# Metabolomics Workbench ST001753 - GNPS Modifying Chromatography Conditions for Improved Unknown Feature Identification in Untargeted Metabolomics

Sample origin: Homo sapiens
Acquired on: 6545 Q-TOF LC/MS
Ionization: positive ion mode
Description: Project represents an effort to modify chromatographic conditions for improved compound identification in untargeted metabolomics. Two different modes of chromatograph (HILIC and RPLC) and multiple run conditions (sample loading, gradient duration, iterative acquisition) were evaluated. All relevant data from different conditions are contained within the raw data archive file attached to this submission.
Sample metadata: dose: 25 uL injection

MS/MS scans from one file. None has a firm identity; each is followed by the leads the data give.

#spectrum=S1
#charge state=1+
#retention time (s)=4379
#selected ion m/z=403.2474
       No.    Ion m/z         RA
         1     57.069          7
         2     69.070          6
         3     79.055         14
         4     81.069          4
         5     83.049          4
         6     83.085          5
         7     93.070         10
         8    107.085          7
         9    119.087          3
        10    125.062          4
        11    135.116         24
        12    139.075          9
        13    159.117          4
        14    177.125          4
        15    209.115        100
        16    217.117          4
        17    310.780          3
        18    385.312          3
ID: Small ions: 83.085 C6H11+, 79.055 C6H7+, 69.070 C5H9+, 57.069 C4H9+.

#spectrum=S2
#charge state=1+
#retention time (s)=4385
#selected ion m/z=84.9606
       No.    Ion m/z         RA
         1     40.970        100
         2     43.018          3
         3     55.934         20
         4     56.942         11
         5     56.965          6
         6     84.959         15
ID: Likely inorganic or metal-containing ion. (p = 0.80)

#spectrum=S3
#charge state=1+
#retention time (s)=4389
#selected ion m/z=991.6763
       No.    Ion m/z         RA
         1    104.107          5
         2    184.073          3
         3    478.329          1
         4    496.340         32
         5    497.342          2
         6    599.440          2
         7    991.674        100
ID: Ion formula probably C48H101N2O14P2+. Likely class: Glycerophospholipids. (p = 0.82)

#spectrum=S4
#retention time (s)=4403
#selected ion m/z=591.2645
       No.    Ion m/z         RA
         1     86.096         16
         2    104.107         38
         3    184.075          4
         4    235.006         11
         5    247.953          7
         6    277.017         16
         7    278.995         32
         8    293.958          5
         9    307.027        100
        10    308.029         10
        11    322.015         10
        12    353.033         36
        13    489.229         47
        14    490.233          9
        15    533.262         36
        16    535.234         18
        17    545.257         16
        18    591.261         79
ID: Precursor loses CH2O2 to 545.257. Small ions: 104.107 C5H14NO+, 86.096 C5H12N+. Often a marker: 104.107 (choline); isomers are possible.

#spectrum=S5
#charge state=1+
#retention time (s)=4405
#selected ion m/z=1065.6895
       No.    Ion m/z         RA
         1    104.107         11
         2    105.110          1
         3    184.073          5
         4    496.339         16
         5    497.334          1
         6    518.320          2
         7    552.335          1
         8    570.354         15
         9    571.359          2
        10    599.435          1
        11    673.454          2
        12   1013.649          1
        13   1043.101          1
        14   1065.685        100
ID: Likely the lipid LPC 18:1 (C26H52NO7P, [2M+Na]+). This ion alone may not settle the call. (p = 0.90)

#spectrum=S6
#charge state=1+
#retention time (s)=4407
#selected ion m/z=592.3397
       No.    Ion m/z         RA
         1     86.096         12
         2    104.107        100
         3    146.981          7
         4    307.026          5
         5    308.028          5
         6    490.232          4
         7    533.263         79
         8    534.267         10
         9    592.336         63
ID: Precursor loses C3H9N to 533.263. Tentatively the lipid LPC 22:5 (C30H52NO7P, [M+Na]+). (p = 0.57)

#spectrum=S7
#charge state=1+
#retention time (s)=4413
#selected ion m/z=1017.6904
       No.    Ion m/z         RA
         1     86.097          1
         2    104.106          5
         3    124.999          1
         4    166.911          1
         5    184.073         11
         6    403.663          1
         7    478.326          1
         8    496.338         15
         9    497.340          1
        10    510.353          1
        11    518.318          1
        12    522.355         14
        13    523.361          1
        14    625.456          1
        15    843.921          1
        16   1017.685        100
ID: Small ions: 104.106 C5H14NO+, 86.097 C5H12N+. Often a marker: 104.106 (choline); isomers are possible.

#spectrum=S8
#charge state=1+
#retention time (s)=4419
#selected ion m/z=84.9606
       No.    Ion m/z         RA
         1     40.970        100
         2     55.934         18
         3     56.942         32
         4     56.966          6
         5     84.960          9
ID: Likely inorganic or metal-containing ion. (p = 0.80)

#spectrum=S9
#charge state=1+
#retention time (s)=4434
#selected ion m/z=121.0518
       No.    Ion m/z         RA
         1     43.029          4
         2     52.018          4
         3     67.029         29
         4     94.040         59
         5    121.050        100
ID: Precursor loses HCN to 94.040. [M+H]+ of C5H4N4, probably Purine, c1ncc2nc[nH]c2n1. (p = 0.86).
Structure candidates for C5H4N4 [M+H]+, most likely first: Purine, c1ncc2nc[nH]c2n1: 0.86; other: 0.14

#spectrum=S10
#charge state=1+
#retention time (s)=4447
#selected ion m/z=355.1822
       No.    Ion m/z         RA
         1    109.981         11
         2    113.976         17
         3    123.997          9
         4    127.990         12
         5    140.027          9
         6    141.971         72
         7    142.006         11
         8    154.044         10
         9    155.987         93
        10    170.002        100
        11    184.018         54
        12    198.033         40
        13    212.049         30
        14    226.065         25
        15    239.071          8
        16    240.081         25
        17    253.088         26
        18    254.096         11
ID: Tentative formulas, best first: C16H27N4O3S+, score 0.09.

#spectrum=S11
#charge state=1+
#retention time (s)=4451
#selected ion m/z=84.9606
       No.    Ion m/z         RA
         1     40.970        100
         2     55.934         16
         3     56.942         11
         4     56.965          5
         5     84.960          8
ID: Likely inorganic or metal-containing ion. (p = 0.80)

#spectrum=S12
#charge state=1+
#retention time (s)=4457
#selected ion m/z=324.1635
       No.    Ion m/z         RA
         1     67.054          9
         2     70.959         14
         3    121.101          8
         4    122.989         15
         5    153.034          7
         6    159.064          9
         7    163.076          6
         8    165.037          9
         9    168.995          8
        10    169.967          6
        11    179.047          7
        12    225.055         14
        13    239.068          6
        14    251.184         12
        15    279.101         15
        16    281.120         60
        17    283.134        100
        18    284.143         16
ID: Reads as iron adduct ion (FeC16H30NO2+). (p = 0.78)

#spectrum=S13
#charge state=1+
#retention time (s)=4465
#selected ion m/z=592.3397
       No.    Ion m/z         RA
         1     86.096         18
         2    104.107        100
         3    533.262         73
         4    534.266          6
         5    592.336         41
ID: Precursor loses C3H9N to 533.262. Main product ions: 533.262 C27H43NaO7P+, 104.107 C5H14NO+. Tentatively the lipid LPC 22:5 (C30H52NO7P, [M+Na]+). (p = 0.57)

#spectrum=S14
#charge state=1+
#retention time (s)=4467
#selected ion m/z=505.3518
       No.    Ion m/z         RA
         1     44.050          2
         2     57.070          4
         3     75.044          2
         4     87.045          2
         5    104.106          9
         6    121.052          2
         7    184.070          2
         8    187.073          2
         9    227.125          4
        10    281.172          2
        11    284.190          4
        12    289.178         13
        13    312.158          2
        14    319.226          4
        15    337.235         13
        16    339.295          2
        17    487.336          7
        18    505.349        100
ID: Precursor loses H2O to 487.336. Small ions: 104.106 C5H14NO+, 87.045 C4H7O2+, 75.044 C3H7O2+, 57.070 C4H9+, 44.050 C2H6N+. Often a marker: 104.106 (choline); isomers are possible.

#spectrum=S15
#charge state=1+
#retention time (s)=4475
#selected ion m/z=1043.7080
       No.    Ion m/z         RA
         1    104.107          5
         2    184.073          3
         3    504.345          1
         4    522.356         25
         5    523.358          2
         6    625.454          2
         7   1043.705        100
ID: Composition C52H105N2O14P2+; not identified further.

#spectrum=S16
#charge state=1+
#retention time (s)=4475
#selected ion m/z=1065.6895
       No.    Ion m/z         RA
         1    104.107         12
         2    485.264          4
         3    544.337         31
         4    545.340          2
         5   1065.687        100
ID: Composition C52H104N2NaO14P2+; not identified further.

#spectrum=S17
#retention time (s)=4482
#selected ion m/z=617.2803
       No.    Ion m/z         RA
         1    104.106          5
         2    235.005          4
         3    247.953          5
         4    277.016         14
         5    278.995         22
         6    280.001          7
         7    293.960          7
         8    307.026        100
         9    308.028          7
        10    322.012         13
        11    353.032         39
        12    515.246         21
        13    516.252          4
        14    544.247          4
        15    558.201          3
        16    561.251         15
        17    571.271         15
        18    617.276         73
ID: Precursor loses CH2O2 to 571.271. Small ions: 104.106 C5H14NO+.

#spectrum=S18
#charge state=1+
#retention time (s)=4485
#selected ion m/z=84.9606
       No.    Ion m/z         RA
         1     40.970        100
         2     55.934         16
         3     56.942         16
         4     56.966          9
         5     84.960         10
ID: Likely inorganic or metal-containing ion. (p = 0.80)

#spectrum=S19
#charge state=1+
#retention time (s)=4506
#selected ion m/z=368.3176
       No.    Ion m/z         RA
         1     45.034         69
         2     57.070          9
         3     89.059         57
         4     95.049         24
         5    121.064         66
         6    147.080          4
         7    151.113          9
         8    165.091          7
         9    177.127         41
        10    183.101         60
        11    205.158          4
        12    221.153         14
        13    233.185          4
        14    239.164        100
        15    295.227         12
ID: Ion C22H42NO3+, likely [M+NH4]+ of C22H38O3; structure open. (p = 0.90)

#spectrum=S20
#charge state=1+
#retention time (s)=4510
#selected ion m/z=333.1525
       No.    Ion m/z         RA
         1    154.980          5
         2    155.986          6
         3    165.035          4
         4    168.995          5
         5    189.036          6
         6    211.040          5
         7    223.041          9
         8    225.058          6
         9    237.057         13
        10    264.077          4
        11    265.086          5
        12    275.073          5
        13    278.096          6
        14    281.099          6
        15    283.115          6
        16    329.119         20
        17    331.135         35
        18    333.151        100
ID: Precursor loses C5H8 to 265.086.

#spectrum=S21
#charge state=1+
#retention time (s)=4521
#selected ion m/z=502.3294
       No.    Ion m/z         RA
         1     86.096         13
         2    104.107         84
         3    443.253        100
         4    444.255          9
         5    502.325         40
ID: Precursor loses C3H9N to 443.253. Fragments: 443.253 C21H41NaO6P+, 104.107 C5H14NO+. Ion C24H50NNaO6P+, likely [M+Na]+ of C24H50NO6P; structure open. Likely class: Glycerophospholipids. (p = 1.00)

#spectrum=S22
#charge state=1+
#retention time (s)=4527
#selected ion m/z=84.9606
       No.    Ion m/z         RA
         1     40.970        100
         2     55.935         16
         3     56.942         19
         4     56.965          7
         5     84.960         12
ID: Likely inorganic or metal-containing ion. (p = 0.80)

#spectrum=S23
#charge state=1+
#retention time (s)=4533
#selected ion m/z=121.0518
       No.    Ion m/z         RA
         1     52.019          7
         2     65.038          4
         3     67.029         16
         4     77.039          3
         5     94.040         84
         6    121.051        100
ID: Precursor loses HCN to 94.040. Peaks explained: 94.040 C4H4N3+, 67.029 C3H3N2+. [M+H]+ of C5H4N4, probably Purine, c1ncc2nc[nH]c2n1. (p = 0.86).
Structure candidates for C5H4N4 [M+H]+, most likely first: Purine, c1ncc2nc[nH]c2n1: 0.86; other: 0.14

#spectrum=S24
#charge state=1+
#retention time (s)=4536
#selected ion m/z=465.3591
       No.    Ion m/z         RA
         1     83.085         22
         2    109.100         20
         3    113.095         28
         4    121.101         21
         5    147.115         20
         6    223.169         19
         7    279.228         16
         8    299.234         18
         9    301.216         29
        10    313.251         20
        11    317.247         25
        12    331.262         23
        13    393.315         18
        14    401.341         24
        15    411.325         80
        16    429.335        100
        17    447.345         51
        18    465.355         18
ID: Precursor loses H2O to 447.345, 2 H2O to 429.335, 3 H2O to 411.325, CH2O2 + H2O to 401.341. Ion C28H49O5+, likely [M+H]+ of C28H48O5; structure open. (p = 0.82).
Structure candidates for C28H48O5 [M+H]+, most likely first: Castasterone, CC(C)C(C)C(O)C(O)C(C)C1CCC2C3CC(=O)C4CC(O)C(O)CC4(C)C3CCC12C: 0.25; 7-oxotyphasterol, CC(C)C(C)C(O)C(O)C(C)C1CCC2C3COC(=O)C4CC(O)CCC4(C)C3CCC12C: 0.11; CC(C)C(C)C(O)C(O)C(C)C1CCC2C3CC(=O)OC4CC(O)CCC4(C)C3CCC12C: 0.07; CC(C)C(C)CC(O)C(C)C1CCC2C3COC(=O)C4CC(O)C(O)CC4(C)C3CCC12C (in silico): 0.04; other: 0.53

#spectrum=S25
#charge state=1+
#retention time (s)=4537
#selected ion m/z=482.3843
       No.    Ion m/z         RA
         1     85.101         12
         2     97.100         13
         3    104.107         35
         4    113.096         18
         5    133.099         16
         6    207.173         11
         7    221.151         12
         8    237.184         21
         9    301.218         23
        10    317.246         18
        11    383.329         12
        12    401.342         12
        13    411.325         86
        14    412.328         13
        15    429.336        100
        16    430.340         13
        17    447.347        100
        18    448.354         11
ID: Precursor loses H2O + NH3 to 447.347. Ion formula probably C28H52NO5+. This ion alone may not settle the call. (p = 0.68)
